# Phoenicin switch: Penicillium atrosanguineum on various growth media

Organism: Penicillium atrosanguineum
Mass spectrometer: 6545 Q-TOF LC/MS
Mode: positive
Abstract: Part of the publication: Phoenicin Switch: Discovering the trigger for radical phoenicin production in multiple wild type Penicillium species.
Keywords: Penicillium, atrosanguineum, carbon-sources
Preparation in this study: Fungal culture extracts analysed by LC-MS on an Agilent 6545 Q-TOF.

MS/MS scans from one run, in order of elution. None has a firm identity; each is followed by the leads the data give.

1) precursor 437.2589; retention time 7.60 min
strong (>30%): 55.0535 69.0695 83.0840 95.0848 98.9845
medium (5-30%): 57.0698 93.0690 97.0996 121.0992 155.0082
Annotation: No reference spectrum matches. No formula scored well. Small ions: 95.0848 C7H11+, 93.0690 C7H9+, 69.0695 C5H9+, 57.0698 C4H9+, 55.0535 C4H7+.

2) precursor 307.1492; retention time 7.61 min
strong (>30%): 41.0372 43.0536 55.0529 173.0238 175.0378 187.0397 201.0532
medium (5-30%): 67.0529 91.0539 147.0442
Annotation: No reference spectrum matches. No formula scored well. Small ions: 91.0539 C7H7+, 43.0536 C3H7+.

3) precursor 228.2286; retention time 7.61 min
strong (>30%): 43.0538 [C3H7+] 88.0746 [C4H10NO+] 228.2316 [C14H30NO+ precursor]
medium (5-30%): 41.0383 [C3H5+] 57.0693 [C4H9+] 69.0685 71.0848 [C5H11+] 74.0596 [C3H8NO+] 102.0905 [C5H12NO+]
weak (<5%): 116.1072 [C6H14NO+]
Annotation: [M+H]+ of C14H29NO; a weak lead is Tetradecanamide, CCCCCCCCCCCCCC(N)=O or something close to it. Confidence 0.61.
Chance of each structure for C14H29NO [M+H]+: Tetradecanamide, CCCCCCCCCCCCCC(N)=O, p=41%; NN-Dimethyllauramide, CCCCCCCCCCCC(=O)N(C)C, p=5%; something else, p=54%

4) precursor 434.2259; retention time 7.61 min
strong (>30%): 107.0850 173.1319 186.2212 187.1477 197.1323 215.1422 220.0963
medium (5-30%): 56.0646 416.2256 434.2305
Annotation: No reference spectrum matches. No formula scored well. Small ions: 173.1319 C13H17+, 107.0850 C8H11+.

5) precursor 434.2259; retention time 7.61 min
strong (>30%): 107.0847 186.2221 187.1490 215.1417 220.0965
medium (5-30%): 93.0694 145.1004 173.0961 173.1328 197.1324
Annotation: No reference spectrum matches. Candidate ion formulas, none certain: C18H38NNaO7P+ (97% of fragment height); C22H32N3O6+ (87% of fragment height). Small ions: 173.1328 C13H17+, 145.1004 C11H13+, 107.0847 C8H11+, 93.0694 C7H9+.

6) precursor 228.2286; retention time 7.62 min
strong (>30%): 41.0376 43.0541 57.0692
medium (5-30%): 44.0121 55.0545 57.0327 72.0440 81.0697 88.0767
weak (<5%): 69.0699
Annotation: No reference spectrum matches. No formula scored well.

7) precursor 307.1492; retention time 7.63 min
strong (>30%): 55.0546 [C4H7+] 69.0697 [C5H9+] 173.0234 175.0375 [C8H8NaO3+] 187.0395
medium (5-30%): 95.0842 119.0496 [C8H7O+] 131.0504 163.0391 [C9H7O3+] 189.0557
Annotation: Ion formula probably C15H24NaO5+. This spectrum alone may not be enough to confirm it. Confidence 0.62.

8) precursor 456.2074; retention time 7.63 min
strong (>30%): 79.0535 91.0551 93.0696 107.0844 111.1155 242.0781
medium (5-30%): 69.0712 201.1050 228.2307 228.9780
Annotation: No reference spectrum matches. No formula scored well. Small ions: 111.1155 C8H15+, 93.0696 C7H9+, 91.0551 C7H7+, 79.0535 C6H7+.

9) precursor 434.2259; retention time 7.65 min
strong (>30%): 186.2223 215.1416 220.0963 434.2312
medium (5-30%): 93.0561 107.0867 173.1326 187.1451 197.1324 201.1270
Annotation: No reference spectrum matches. No formula scored well. Small ions: 173.1326 C13H17+.

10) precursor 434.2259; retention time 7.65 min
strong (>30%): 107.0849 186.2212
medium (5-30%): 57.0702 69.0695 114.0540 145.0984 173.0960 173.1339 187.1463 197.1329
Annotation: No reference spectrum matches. No formula scored well. Small ions: 114.0540 C5H8NO2+, 107.0849 C8H11+, 69.0695 C5H9+, 57.0702 C4H9+.

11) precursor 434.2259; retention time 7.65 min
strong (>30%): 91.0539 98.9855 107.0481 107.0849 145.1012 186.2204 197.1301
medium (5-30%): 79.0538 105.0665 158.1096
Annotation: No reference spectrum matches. No formula scored well. Small ions: 145.1012 C11H13+, 107.0849 C8H11+, 91.0539 C7H7+, 79.0538 C6H7+.

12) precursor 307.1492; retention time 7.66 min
strong (>30%): 43.0538 [C3H7+] 55.0541 [C4H7+] 175.0389 187.0381
medium (5-30%): 68.9967 [C3HO2+] 91.0532 [C7H7+] 163.0387 [C9H7O3+] 174.0309 189.0541 201.0537
Annotation: Ion formula probably C15H24NaO5+. This spectrum alone may not be enough to confirm it. Confidence 0.56.

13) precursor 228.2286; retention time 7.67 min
strong (>30%): 43.0540 [C3H7+] 57.0690 [C4H9+] 88.0748 [C4H10NO+] 102.0907 [C5H12NO+] 228.2321 [C14H30NO+ precursor]
medium (5-30%): 71.0851 [C5H11+] 74.0612 119.0850 173.0656 182.0824
Annotation: C14H30NO+; most likely C14H29NO as [M+H]+. No structure assigned. Confidence 0.83.
Chance of each structure for C14H29NO [M+H]+: 4-decylmorpholine, CCCCCCCCCCN1CCOCC1, p=15%; Tetradecanamide, CCCCCCCCCCCCCC(N)=O, p=7%; something else, p=78%

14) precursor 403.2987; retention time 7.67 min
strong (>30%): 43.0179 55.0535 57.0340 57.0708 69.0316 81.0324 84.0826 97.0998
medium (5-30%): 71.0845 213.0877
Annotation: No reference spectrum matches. No formula scored well. Small ions: 71.0845 C5H11+, 57.0708 C4H9+, 57.0340 C3H5O+, 55.0535 C4H7+, 43.0179 C2H3O+.

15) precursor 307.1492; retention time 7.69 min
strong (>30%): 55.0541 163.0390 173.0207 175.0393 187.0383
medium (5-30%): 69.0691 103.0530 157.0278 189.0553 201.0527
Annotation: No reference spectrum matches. No formula scored well. Small ions: 69.0691 C5H9+, 55.0541 C4H7+.

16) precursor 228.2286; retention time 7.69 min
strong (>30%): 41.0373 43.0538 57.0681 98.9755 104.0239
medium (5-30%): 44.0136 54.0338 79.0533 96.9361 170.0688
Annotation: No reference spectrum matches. No formula scored well.

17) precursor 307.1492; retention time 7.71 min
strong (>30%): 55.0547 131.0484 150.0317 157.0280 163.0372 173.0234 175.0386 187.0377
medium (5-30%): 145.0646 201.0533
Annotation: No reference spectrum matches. No formula scored well. Small ions: 55.0547 C4H7+.

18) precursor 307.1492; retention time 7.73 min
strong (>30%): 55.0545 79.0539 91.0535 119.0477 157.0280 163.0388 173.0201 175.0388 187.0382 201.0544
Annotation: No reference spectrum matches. No formula scored well. Small ions: 91.0535 C7H7+, 79.0539 C6H7+, 55.0545 C4H7+.

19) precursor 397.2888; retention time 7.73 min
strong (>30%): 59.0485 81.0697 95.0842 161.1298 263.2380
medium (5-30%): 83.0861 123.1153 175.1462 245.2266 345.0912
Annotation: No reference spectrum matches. No formula scored well. Small ions: 83.0861 C6H11+, 81.0697 C6H9+, 59.0485 C3H7O+.

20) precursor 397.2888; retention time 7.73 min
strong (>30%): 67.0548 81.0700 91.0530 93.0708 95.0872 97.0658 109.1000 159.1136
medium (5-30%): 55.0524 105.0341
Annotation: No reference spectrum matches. No formula scored well. Small ions: 93.0708 C7H9+, 81.0700 C6H9+, 67.0548 C5H7+.

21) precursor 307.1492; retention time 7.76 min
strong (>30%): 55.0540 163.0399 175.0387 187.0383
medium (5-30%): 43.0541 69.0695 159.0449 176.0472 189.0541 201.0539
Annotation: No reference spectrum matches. No formula scored well. Small ions: 69.0695 C5H9+, 55.0540 C4H7+, 43.0541 C3H7+.

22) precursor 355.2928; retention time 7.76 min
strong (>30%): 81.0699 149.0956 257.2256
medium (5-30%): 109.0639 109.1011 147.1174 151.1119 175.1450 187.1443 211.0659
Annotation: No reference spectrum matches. Candidate ion formulas, none certain: C20H39N2O3+ (72% of fragment height). Small ions: 151.1119 C10H15O+, 147.1174 C11H15+, 109.1011 C8H13+, 81.0699 C6H9+.

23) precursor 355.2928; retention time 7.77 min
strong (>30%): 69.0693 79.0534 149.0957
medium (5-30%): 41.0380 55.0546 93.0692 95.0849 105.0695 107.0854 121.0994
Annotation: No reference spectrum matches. Candidate ion formulas, none certain: C20H39N2O3+ (77% of fragment height). Small ions: 107.0854 C8H11+, 105.0695 C8H9+, 95.0849 C7H11+, 93.0692 C7H9+, 79.0534 C6H7+, 69.0693 C5H9+, 55.0546 C4H7+, 41.0380 C3H5+.

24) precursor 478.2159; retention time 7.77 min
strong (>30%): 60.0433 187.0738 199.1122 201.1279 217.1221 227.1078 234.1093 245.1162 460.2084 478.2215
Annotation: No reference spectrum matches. Candidate ion formulas, none certain: C19H38NNaO9P+ (92% of fragment height). Small ions: 60.0433 C2H6NO+.

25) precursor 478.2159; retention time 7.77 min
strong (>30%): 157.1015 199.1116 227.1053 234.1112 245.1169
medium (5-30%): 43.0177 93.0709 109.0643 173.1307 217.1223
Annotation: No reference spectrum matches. No formula scored well. Small ions: 157.1015 C12H13+, 43.0177 C2H3O+.

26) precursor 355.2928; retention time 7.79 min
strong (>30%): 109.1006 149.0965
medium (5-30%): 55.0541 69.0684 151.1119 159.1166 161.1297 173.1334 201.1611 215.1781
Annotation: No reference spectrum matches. Candidate ion formulas, none certain: C20H39N2O3+ (69% of fragment height). Small ions: 151.1119 C10H15O+, 149.0965 C10H13O+, 109.1006 C8H13+, 55.0541 C4H7+.

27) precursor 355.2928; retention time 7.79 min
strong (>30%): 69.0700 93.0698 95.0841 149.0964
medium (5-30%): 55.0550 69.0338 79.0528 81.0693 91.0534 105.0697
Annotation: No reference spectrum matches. Candidate ion formulas, none certain: C20H39N2O3+ (66% of fragment height). Small ions: 149.0964 C10H13O+, 105.0697 C8H9+, 93.0698 C7H9+, 91.0534 C7H7+, 81.0693 C6H9+, 69.0700 C5H9+, 69.0338 C4H5O+, 55.0550 C4H7+.

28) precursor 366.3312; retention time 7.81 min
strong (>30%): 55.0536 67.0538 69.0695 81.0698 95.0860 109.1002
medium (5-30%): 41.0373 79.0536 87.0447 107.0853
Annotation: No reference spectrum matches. No formula scored well. Small ions: 107.0853 C8H11+, 95.0860 C7H11+, 87.0447 C4H7O2+, 81.0698 C6H9+, 79.0536 C6H7+, 69.0695 C5H9+, 67.0538 C5H7+, 55.0536 C4H7+.

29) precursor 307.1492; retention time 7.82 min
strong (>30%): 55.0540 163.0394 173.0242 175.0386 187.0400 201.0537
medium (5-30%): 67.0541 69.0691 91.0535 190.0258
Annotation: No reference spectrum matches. No formula scored well. Small ions: 91.0535 C7H7+, 69.0691 C5H9+, 67.0541 C5H7+, 55.0540 C4H7+.

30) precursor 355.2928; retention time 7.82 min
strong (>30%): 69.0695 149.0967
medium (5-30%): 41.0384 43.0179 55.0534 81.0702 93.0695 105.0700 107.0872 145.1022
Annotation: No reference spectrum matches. Candidate ion formulas, none certain: C20H39N2O3+ (70% of fragment height). Small ions: 149.0967 C10H13O+, 105.0700 C8H9+, 93.0695 C7H9+, 81.0702 C6H9+, 69.0695 C5H9+, 55.0534 C4H7+, 43.0179 C2H3O+, 41.0384 C3H5+.

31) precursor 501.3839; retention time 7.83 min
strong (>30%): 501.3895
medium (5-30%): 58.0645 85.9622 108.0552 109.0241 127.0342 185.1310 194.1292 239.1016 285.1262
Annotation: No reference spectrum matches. No formula scored well. Small ions: 58.0645 C3H8N+.

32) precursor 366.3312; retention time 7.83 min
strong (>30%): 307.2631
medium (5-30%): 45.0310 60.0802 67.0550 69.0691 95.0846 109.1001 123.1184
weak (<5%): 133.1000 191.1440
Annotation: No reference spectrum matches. No formula scored well. Small ions: 69.0691 C5H9+, 67.0550 C5H7+, 60.0802 C3H10N+.

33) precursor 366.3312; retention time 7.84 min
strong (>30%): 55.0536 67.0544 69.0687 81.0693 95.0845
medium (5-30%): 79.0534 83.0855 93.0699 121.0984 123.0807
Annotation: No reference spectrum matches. No formula scored well. Small ions: 123.0807 C8H11O+, 93.0699 C7H9+, 83.0855 C6H11+, 81.0693 C6H9+, 79.0534 C6H7+, 69.0687 C5H9+, 67.0544 C5H7+, 55.0536 C4H7+.

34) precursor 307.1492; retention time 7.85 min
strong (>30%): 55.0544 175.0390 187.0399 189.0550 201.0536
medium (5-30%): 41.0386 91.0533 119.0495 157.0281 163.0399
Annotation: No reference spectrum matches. No formula scored well. Small ions: 55.0544 C4H7+, 41.0386 C3H5+.
